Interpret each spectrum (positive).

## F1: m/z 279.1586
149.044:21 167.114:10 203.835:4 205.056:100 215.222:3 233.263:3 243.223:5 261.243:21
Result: Composition C16H23O4+; not identified further. This scan alone may not settle the call. Some main peaks are unassigned, so the spectrum may be mixed. Retention time: 18.3 min.

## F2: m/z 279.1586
109.101:5[C8H13+] 122.911:3 123.080:4 123.117:4 137.096:10[C9H13O+] 149.023:100[C8H5O3+] 149.129:3 216.259:2 222.855:3 233.155:4 261.186:6 261.224:4 279.157:38[C16H23O4+ precursor]
Result: Tentatively Dibutyl phthalate, CCCCOC(=O)c1ccccc1C(=O)OCCCC or a related isomer (C16H22O4, [M+H]+). Class: Benzene and substituted derivatives. Retention time: 17.8 min.
Candidates for C16H22O4 [M+H]+, with the chance of each: Dibutyl phthalate, CCCCOC(=O)c1ccccc1C(=O)OCCCC: 50%; Diisobutyl phthalate, CC(C)COC(=O)c1ccccc1C(=O)OCC(C)C: 7%; MEHP, CCCCC(CC)COC(=O)c1ccccc1C(=O)O: 5%; none of these: 38%

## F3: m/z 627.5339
91.054:27[C7H7+] 93.070:21[C7H9+] 95.085:44[C7H11+] 97.064:5[C6H9O+] 97.101:15[C7H13+] 105.070:24[C8H9+] 107.085:13[C8H11+] 109.101:27[C8H13+] 111.117:8[C8H15+] 117.070:12[C9H9+] 119.085:31[C9H11+] 121.101:15[C9H13+] 123.117:14[C9H15+] 129.070:5[C10H9+] 131.086:13[C10H11+] 133.101:24[C10H13+] 135.117:7[C10H15+] 137.133:6[C10H17+] 143.086:4[C11H11+] 145.101:8[C11H13+] 147.117:9[C11H15+] 157.101:6[C12H13+] 159.117:5[C12H15+] 161.132:5[C12H17+] 171.117:7[C13H15+] 175.148:5[C13H19+] 185.133:4[C14H17+] 203.180:22[C15H23+] 237.079:4 267.268:7[C18H35O+] 269.227:5[C20H29+] 341.305:100[C21H41O3+] 355.069:4 356.072:6 395.315:11[C24H43O4+] 627.535:36[C41H71O4+ precursor]
Result: Tentative composition C41H71O4+. Retention time: 17.8 min.

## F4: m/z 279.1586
109.101:7[C8H13+] 121.101:3 123.080:3 131.932:3 135.118:3 137.096:4[C9H13O+] 149.023:100[C8H5O3+] 151.112:5[C10H15O+] 191.104:4 215.261:2 222.136:3 261.185:4 261.222:5 279.157:23[C16H23O4+ precursor]
Result: Tentatively Dibutyl phthalate, CCCCOC(=O)c1ccccc1C(=O)OCCCC or a related isomer (C16H22O4, [M+H]+). Class: Benzene and substituted derivatives. Retention time: 18.1 min.
Candidates for C16H22O4 [M+H]+, with the chance of each: Dibutyl phthalate, CCCCOC(=O)c1ccccc1C(=O)OCCCC: 50%; Diisobutyl phthalate, CC(C)COC(=O)c1ccccc1C(=O)OCC(C)C: 7%; MEHP, CCCCC(CC)COC(=O)c1ccccc1C(=O)O: 5%; none of these: 38%

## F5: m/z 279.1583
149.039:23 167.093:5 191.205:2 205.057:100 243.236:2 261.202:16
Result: Composition C16H23O4+; not identified further. This scan alone may not settle the call. Some main peaks are unassigned, so the spectrum may be mixed. Retention time: 18.5 min.

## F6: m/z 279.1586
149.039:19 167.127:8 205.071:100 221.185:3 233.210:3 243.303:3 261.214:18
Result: Composition C16H23O4+; not identified further. This scan alone may not settle the call. Some main peaks are unassigned, so the spectrum may be mixed. Retention time: 18.1 min.

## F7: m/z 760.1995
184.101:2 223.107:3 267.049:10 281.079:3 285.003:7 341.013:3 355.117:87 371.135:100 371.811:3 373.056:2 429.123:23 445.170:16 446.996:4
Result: Reads as siloxane background ion. This scan alone may not settle the call. Retention time: 18.2 min.

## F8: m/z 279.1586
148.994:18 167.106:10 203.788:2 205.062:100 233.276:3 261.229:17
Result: Tentative composition C16H23O4+. Some main peaks are unassigned, so the spectrum may be mixed. Retention time: 17.8 min.

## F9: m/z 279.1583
94.911:3 103.123:3 109.064:3 109.100:4 121.101:6[C9H13+] 131.168:3 137.097:8[C9H13O+] 149.023:100[C8H5O3+] 167.842:4 190.986:4 194.097:3 243.213:4 261.152:3 261.222:6 279.158:22[C16H23O4+ precursor]
Result: Ion C16H23O4+, likely [M+H]+ of C16H22O4; structure open. Class: Benzene and substituted derivatives. This scan alone may not settle the call. Retention time: 18.5 min.
Candidates for C16H22O4 [M+H]+, with the chance of each: Dibutyl phthalate, CCCCOC(=O)c1ccccc1C(=O)OCCCC: 12%; Diisobutyl phthalate, CC(C)COC(=O)c1ccccc1C(=O)OCC(C)C: 6%; Octyl hydrogen phthalate, CCCCCCCCOC(=O)c1ccccc1C(=O)O: 4%; none of these: 78%

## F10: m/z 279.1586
135.118:3 137.096:9[C9H13O+] 139.111:4 149.024:100[C8H5O3+] 233.111:3 261.185:4 279.156:29[C16H23O4+ precursor]
Result: Tentatively Dibutyl phthalate, CCCCOC(=O)c1ccccc1C(=O)OCCCC or a related isomer (C16H22O4, [M+H]+). Retention time: 18.3 min.
Candidates for C16H22O4 [M+H]+, with the chance of each: Dibutyl phthalate, CCCCOC(=O)c1ccccc1C(=O)OCCCC: 51%; Diisobutyl phthalate, CC(C)COC(=O)c1ccccc1C(=O)OCC(C)C: 7%; MEHP, CCCCC(CC)COC(=O)c1ccccc1C(=O)O: 5%; none of these: 37%

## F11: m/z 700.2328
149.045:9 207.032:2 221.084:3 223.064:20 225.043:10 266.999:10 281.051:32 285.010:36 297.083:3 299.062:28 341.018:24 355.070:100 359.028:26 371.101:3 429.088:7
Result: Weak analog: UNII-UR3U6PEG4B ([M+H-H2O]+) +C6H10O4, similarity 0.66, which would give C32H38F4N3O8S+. Retention time: 18.4 min.

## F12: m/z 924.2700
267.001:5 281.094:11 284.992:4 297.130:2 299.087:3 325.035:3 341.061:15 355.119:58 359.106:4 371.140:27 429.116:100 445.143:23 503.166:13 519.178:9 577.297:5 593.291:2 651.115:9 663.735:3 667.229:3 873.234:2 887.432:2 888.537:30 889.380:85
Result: Reads as siloxane background ion. This scan alone may not settle the call. Retention time: 17.7 min.

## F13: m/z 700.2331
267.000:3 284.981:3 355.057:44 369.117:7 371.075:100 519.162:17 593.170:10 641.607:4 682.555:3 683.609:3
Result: Reads as siloxane background ion. This scan alone may not settle the call. Retention time: 18.2 min.

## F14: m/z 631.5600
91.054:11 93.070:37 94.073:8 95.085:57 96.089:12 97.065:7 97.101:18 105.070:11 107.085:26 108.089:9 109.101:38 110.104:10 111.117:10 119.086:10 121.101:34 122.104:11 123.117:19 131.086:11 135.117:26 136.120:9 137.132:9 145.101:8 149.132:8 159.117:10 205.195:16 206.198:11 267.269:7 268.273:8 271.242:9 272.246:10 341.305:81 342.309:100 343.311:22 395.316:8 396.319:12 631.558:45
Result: Low-mass fragments fit 159.117 C12H15+, 149.132 C11H17+, 145.101 C11H13+, 137.132 C10H17+, 135.117 C10H15+, 131.086 C10H11+, 123.117 C9H15+, 121.101 C9H13+, 119.086 C9H11+, 111.117 C8H15+, 109.101 C8H13+, 107.085 C8H11+, 105.070 C8H9+, 97.101 C7H13+, 97.065 C6H9O+, 95.085 C7H11+, 93.070 C7H9+, 91.054 C7H7+. Retention time: 18.6 min.

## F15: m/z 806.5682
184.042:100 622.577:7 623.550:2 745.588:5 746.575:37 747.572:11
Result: Tentative composition C46H81NO8P+. This scan alone may not settle the call. Retention time: 18.3 min.

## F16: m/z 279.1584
96.094:2 109.064:2 109.102:3 111.044:4 135.116:4[C10H15+] 136.029:2 137.096:8[C9H13O+] 149.023:100[C8H5O3+] 149.135:3 163.108:3 185.224:2 215.152:2 243.136:4 261.186:3 261.221:4 279.156:28[C16H23O4+ precursor]
Result: Ion C16H23O4+, likely [M+H]+ of C16H22O4; structure open. Class: Benzene and substituted derivatives. Retention time: 18.0 min.
Candidates for C16H22O4 [M+H]+, with the chance of each: Dibutyl phthalate, CCCCOC(=O)c1ccccc1C(=O)OCCCC: 30%; Diisobutyl phthalate, CC(C)COC(=O)c1ccccc1C(=O)OCC(C)C: 7%; MEHP, CCCCC(CC)COC(=O)c1ccccc1C(=O)O: 5%; none of these: 58%

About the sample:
Organism or sample type: Homo sapiens
Instrument: LTQ Orbitrap Velos
Study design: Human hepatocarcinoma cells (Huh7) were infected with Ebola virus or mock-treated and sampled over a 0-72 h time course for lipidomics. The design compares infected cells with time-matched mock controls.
Extract: chloroform/methanol lipid phase (MPLEx)
Time: 8 h
Treatment: mock infection (no virus)
Method: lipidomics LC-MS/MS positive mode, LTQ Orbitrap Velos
Material: hepatocarcinoma cell line cells
Data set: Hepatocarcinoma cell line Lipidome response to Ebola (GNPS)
